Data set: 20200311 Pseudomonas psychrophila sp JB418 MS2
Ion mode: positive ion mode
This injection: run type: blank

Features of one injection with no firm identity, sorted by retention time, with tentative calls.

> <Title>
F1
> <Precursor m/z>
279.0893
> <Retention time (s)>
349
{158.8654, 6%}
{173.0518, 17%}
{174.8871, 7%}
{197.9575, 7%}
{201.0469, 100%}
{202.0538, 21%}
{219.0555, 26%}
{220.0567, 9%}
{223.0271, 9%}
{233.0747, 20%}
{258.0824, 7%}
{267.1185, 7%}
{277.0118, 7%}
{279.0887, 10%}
Tentative formulas, best first: C14H16ClN2O2+, score 0.22. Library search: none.

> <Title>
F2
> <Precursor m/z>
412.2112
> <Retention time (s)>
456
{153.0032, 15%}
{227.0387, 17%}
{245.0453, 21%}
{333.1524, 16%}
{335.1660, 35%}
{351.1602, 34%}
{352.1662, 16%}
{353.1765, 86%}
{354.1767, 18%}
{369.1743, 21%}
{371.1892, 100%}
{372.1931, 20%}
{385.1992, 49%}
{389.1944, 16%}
Losses from the precursor: HCN to 385.1992. No formula scored well. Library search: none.

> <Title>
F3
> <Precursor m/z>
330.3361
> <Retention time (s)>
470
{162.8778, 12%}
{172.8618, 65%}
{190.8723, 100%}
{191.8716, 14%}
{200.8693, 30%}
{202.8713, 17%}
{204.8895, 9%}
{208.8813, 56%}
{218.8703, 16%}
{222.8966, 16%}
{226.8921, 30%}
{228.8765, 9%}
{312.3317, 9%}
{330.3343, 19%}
Best ion formula, uncertain: C20H44NO2+. Much of the strong signal is not assigned to this ion.

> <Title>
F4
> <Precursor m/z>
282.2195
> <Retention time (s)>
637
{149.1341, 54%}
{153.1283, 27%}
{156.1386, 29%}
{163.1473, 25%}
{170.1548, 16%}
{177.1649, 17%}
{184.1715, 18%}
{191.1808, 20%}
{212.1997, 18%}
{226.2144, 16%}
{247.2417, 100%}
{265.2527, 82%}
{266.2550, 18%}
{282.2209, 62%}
No formula scored well. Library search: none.

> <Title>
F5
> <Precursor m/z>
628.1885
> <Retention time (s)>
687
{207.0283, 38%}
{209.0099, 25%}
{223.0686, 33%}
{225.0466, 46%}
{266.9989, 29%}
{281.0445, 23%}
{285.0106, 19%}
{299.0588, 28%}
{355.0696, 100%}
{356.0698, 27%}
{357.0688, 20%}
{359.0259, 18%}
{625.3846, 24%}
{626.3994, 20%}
Best ion formula, uncertain: C27H34NO16+.
Peak assignments: 207.0283 C10H7O5+; 266.9989 C7H7O11+; 281.0445 C16H9O5+; 299.0588 C9H15O11+; 355.0696 C8H19O15+; 357.0688 C14H15NO10+•; 359.0259 C13H11O12+

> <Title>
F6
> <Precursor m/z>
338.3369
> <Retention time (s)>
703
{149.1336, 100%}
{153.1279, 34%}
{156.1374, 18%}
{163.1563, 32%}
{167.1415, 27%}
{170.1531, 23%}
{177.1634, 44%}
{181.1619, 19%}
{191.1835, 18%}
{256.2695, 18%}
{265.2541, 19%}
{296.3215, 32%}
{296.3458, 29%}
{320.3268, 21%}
Losses from the precursor: H2O to 320.3268. No formula scored well. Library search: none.

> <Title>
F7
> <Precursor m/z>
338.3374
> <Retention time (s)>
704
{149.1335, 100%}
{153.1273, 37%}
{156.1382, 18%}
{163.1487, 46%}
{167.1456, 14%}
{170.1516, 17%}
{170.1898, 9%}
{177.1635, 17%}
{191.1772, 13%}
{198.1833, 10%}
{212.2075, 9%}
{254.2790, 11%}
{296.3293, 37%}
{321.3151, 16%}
No formula scored well. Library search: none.

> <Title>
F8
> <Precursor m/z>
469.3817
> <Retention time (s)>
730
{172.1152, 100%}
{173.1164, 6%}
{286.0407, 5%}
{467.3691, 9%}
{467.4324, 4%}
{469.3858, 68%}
Tentative formulas, best first: C27H53N2O2S+, score 0.35. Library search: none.

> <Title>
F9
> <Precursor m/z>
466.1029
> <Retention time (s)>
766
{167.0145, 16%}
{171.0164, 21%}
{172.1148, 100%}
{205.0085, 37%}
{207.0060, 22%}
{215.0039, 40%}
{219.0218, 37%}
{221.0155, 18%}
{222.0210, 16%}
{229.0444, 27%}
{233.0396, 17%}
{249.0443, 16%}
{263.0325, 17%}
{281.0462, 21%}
No formula scored well. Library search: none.

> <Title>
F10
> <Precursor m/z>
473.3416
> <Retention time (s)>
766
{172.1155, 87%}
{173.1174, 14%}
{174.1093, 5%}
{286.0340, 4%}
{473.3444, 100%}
Tentative formulas, best first: C25H49N2O4S+, score 0.09. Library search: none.

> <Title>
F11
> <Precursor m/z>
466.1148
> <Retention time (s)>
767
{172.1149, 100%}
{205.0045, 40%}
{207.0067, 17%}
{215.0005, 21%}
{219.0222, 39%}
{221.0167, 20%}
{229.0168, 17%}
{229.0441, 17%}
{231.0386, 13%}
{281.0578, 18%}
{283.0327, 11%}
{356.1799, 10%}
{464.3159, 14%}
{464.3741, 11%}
Tentative formulas, best first: C19H25NNaO9S+, score 0.13. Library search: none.

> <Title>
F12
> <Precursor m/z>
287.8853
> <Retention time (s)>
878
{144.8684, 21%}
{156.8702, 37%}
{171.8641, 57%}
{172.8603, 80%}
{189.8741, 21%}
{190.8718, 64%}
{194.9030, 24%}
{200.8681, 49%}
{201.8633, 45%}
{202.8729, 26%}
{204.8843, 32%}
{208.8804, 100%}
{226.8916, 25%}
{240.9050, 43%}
Reads as inorganic or metal-containing ion. This scan alone may not settle the call.

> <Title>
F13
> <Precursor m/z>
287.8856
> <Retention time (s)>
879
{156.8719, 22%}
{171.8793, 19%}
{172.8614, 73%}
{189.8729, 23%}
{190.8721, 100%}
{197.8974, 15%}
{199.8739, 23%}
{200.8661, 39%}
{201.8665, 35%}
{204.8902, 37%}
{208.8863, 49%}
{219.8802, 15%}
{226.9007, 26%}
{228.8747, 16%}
Reads as inorganic or metal-containing ion. This scan alone may not settle the call.

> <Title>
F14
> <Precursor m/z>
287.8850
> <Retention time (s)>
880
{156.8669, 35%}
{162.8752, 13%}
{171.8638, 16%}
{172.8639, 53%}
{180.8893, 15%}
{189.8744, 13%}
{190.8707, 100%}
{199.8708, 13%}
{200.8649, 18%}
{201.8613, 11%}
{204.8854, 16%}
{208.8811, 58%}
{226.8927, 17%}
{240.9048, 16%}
Reads as inorganic or metal-containing ion.

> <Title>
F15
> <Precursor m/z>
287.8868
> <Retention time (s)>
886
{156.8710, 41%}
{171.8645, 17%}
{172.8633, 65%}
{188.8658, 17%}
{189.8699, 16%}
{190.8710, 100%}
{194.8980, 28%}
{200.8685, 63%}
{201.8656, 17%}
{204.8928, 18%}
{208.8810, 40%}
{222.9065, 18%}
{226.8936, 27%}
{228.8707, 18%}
Reads as inorganic or metal-containing ion. This scan alone may not settle the call.
